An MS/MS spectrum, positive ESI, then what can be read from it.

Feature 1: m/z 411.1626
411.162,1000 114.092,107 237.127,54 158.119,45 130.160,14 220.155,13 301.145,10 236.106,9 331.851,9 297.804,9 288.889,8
Likely formula C16H22N6O7 ([M+H]+, ion C16H23N6O7+). A better scan would help confirm this. (p = 0.73). Retention 104 s.
Peaks: 114.092: C6H12NO+; 158.119: C8H16NO2+; 411.162: C16H23N6O7+ precursor

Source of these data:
Species: Homo sapiens
MS platform: Q Exactive
Study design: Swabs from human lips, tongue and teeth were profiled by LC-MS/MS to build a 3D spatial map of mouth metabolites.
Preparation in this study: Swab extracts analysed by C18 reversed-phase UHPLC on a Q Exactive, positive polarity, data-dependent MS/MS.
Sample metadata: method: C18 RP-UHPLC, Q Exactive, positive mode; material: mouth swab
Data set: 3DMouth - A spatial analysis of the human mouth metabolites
Tags: Human, Swab, Mouth, Teeth
